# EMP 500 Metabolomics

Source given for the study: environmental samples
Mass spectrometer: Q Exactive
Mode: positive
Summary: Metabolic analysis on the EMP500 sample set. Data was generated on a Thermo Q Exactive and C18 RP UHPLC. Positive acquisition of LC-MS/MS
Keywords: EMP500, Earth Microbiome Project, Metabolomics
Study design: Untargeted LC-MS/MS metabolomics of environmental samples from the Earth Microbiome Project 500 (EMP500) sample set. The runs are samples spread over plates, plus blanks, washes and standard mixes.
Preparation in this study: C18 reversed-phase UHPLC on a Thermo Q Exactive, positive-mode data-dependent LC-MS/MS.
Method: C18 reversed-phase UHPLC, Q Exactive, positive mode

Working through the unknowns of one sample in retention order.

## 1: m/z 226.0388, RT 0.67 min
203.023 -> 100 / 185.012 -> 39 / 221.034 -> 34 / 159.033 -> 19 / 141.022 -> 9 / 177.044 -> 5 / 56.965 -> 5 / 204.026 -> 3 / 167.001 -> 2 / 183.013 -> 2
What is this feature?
Probably not a sample metabolite as such: calcium adduct ion, CaC8H12NO4+. (p = 0.88)

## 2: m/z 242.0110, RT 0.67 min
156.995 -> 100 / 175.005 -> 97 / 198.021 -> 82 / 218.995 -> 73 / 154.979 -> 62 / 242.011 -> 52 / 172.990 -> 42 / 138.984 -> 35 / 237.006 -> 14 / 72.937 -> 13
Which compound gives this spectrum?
Probably not a sample metabolite as such: iron adduct ion, FeC8H12NO4+. (p = 0.91)

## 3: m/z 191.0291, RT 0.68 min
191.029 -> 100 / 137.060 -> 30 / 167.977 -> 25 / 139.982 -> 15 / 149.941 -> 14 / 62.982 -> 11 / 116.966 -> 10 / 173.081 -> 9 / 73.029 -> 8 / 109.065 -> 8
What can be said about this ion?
Reads as inorganic or metal-containing ion. A better scan would help confirm this. (p = 0.78)

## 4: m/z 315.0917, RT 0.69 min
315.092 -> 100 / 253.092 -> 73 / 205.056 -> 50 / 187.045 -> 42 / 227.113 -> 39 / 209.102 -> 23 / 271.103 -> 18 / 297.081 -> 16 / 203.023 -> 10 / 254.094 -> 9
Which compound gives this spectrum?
Precursor loses H2O to 297.081, CO2 to 271.103.

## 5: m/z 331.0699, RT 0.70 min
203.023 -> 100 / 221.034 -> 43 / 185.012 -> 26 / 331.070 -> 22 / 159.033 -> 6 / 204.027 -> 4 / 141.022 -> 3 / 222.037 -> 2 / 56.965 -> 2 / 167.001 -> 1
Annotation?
Precursor loses C6H10O4 to 185.012. Ranked ion formulas (unconfirmed): C10H21O8P2+ (score 0.10, explains 96%).

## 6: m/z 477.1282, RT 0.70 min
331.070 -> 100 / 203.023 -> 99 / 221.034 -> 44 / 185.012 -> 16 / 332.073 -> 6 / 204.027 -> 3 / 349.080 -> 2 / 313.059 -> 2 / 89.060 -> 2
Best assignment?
Reads as metal adduct ion. (p = 0.73)

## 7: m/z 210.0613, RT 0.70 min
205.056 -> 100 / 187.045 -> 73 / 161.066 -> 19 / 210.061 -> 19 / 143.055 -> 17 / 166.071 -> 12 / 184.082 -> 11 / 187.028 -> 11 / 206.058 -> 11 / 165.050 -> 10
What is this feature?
Precursor loses CO2 to 166.071.

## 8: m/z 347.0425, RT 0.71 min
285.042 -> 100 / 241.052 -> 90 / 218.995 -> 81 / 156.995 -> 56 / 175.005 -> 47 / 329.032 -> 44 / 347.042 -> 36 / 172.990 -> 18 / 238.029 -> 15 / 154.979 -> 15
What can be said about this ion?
Reads as metal adduct ion. (p = 0.59)

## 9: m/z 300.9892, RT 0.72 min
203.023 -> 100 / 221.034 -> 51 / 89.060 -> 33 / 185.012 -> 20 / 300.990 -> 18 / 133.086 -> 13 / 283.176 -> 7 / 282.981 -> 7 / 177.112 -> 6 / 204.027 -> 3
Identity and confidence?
Precursor loses SO3 to 221.034. Fragments with one fitting formula: 89.060 C4H9O2+.

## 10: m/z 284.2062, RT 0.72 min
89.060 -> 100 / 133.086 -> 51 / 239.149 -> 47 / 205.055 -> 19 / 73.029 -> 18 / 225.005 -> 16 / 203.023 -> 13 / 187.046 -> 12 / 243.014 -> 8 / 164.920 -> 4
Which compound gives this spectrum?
C12H30NO6+; most likely C12H26O6 as [M+NH4]+. No structure assigned. Likely class: Organooxygen compounds. A better scan would help confirm this. (p = 0.86).
Assigned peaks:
- 239.149: C10H23O6+ loss of C2H7N
- 133.086: C6H13O3+
- 89.060: C4H9O2+
- 73.029: C3H5O2+
Chance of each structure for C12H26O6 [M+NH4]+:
- 3,6,9,12,15-Pentaoxaheptadecan-1-ol, CCOCCOCCOCCOCCOCCO 0.49
- none of these 0.51

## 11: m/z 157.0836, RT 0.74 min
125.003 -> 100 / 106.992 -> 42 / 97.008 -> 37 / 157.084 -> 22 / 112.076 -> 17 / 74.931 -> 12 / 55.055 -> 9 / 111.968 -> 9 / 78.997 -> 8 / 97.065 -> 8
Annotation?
Tentative composition C6H14NaO3+. Some main peaks are unassigned, so the spectrum may be mixed.

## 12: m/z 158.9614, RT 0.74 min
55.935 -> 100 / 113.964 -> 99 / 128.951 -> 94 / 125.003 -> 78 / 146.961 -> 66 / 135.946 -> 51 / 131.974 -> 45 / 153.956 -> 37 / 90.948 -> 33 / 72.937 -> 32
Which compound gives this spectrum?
Reads as inorganic or metal-containing ion. (p = 0.80)

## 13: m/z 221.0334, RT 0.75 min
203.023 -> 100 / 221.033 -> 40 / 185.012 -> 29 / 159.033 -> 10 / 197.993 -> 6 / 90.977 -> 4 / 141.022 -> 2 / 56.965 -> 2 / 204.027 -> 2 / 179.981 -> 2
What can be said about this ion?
Reads as metal adduct ion. (p = 0.81)

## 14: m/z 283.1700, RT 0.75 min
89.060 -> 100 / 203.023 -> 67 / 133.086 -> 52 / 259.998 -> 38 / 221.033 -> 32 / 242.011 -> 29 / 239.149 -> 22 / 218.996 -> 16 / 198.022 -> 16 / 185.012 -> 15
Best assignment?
Fragments with one fitting formula: 133.086 C6H13O3+, 89.060 C4H9O2+.

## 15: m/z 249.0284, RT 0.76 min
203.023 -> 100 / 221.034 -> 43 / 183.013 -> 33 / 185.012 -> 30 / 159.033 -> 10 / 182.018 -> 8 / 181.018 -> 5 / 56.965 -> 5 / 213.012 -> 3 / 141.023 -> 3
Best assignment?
Precursor loses CO to 221.034, CH2O2 to 203.023, CH2O2 + H2O to 185.012.

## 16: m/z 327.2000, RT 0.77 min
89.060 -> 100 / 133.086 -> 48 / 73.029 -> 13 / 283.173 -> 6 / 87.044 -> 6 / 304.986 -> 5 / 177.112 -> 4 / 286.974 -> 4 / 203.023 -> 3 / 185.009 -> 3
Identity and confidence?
[M+H]+ of C14H30O8, probably heptaethylene glycol, OCCOCCOCCOCCOCCOCCOCCO. Likely class: Organooxygen compounds. (p = 0.73).
Assigned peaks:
- 177.112: C8H17O4+ (piece *CCOCCOCCOCCO)
- 133.086: C6H13O3+ (piece *CCOCCOCCO)
- 89.060: C4H9O2+ (piece *CCOCCO)
- 87.044: C4H7O2+
- 73.029: C3H5O2+
Chance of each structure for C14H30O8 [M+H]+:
- heptaethylene glycol, OCCOCCOCCOCCOCCOCCOCCO 0.73
- none of these 0.27

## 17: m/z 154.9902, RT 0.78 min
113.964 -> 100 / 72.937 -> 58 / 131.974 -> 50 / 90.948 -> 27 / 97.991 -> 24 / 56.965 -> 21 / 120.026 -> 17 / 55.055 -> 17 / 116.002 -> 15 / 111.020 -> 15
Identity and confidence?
Reads as inorganic or metal-containing ion. (p = 0.80)

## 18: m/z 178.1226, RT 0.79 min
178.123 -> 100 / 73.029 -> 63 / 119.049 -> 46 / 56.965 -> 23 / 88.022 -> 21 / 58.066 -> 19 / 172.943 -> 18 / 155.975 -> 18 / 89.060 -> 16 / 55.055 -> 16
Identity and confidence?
Tentative composition C11H16NO+.

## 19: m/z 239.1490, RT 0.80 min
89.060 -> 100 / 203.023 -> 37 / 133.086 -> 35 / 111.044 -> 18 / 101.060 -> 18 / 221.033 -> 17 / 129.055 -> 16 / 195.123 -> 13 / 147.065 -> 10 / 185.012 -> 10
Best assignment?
[M+H]+ of C10H22O6; a weak lead is pentaethylene glycol, OCCOCCOCCOCCOCCO or something close to it. (p = 0.60).
Assigned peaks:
- 195.123: C8H19O5+ loss of C2H4O
- 133.086: C6H13O3+
- 129.055: C6H9O3+
- 111.044: C6H7O2+
- 101.060: C5H9O2+
- 89.060: C4H9O2+
Chance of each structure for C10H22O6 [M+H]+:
- pentaethylene glycol, OCCOCCOCCOCCOCCO 0.43
- none of these 0.57

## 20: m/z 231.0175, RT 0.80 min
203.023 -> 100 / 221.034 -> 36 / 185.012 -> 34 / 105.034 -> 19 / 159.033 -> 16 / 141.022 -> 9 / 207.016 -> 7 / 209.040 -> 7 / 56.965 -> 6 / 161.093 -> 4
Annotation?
Precursor loses CO to 203.023, CH2O2 to 185.012.

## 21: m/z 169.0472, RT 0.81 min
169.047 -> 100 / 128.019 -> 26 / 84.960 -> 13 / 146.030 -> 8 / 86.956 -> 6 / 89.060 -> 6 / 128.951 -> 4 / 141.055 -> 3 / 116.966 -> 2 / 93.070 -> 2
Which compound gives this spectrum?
The ion is C6H10NaO4+. Another ion of the same compound would help confirm this.

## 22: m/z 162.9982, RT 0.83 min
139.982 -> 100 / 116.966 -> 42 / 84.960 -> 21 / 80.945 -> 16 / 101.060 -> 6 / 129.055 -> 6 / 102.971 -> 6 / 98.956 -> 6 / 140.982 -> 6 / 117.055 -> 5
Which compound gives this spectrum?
Reads as inorganic or metal-containing ion. A better scan would help confirm this. (p = 0.78)

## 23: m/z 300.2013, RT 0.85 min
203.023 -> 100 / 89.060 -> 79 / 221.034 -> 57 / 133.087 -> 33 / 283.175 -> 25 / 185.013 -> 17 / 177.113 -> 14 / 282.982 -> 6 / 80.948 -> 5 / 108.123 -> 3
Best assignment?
Tentative composition C12H30NO7+. A better scan would help confirm this. Some main peaks are unassigned, so the spectrum may be mixed.

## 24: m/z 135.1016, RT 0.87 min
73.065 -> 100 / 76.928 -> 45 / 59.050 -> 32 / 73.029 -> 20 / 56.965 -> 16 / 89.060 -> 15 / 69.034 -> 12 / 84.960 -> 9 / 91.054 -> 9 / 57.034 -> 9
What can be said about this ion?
Tentatively 2-(2-Ethoxyethoxy)ethanol, CCOCCOCCO (C6H14O3, [M+H]+). Likely class: Organooxygen compounds. (p = 0.58).
Assigned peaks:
- 89.060: C4H9O2+ loss of C2H6O
- 73.065: C4H9O+ loss of C2H6O2
- 73.029: C3H5O2+ loss of C3H10O
- 69.034: C4H5O+ loss of C2H10O2
- 59.050: C3H7O+ loss of C3H8O2
- 57.034: C3H5O+ loss of C3H10O2
Chance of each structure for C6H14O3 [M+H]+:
- 2-(2-Ethoxyethoxy)ethanol, CCOCCOCCO 0.58
- 2-(1-ethoxyethoxy)ethanol, CCOC(C)OCCO 0.04
- none of these 0.38

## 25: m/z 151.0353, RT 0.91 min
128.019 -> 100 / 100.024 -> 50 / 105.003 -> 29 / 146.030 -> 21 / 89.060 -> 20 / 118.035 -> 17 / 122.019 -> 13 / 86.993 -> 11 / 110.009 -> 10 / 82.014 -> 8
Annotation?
Probably not a sample metabolite as such: magnesium adduct ion, MgC5H7N2O2+. (p = 0.79)

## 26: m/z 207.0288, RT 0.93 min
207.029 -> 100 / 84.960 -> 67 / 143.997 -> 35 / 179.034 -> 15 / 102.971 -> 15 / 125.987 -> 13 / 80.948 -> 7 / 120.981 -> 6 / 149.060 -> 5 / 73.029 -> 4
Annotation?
Probably not a sample metabolite as such: calcium adduct ion, CaC4H11N2O5+. (p = 0.74)

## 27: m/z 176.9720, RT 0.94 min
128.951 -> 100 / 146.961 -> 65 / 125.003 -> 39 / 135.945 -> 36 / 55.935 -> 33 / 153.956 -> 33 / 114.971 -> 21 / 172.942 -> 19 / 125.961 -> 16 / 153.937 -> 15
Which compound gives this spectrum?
Reads as inorganic or metal-containing ion. (p = 0.80)

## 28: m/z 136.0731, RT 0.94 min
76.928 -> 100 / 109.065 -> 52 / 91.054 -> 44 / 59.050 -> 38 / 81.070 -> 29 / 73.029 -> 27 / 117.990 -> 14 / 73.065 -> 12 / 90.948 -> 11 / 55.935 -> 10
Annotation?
The ion is C6H11NNaO+. Another ion of the same compound would help confirm this.

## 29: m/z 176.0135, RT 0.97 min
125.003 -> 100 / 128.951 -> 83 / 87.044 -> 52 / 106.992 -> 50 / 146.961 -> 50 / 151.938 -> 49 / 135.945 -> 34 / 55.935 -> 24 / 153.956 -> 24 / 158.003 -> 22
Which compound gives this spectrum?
Reads as inorganic or metal-containing ion. A better scan would help confirm this. (p = 0.78)

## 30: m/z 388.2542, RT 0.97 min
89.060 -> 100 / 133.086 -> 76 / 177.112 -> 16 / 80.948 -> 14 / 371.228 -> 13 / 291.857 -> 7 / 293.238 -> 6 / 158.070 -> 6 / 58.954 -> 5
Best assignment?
[M+NH4]+ of C16H34O9, probably Octaethylene glycol, OCCOCCOCCOCCOCCOCCOCCOCCO. Likely class: Organooxygen compounds. (p = 0.77).
Assigned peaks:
- 371.228: C16H35O9+ loss of NH3
- 177.112: C8H17O4+ (piece *CCOCCOCCOCCO)
- 133.086: C6H13O3+ (piece *CCOCCOCCO)
- 89.060: C4H9O2+ (piece *CCOCCO)
Chance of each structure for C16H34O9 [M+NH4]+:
- Octaethylene glycol, OCCOCCOCCOCCOCCOCCOCCOCCO 0.77
- none of these 0.23

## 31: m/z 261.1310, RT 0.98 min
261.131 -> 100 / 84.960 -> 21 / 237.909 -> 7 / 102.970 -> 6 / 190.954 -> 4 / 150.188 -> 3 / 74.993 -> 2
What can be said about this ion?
The ion is C10H22NaO6+. Another ion of the same compound would help confirm this.

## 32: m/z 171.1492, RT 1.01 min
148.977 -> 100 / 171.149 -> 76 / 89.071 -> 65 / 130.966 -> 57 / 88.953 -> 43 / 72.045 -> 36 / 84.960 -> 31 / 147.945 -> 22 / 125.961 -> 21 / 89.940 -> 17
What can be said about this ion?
Tentative composition C9H19N2O+. Some main peaks are unassigned, so the spectrum may be mixed.

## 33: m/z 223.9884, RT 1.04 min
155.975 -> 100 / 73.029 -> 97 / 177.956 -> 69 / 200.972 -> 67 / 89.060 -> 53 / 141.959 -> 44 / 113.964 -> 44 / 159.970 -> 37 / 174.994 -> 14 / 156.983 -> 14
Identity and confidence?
Reads as inorganic or metal-containing ion. (p = 0.80)

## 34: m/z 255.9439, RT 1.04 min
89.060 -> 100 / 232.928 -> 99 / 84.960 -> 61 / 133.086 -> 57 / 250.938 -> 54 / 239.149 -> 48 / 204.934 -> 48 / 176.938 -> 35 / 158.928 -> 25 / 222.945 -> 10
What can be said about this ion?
Reads as inorganic or metal-containing ion. (p = 0.80)
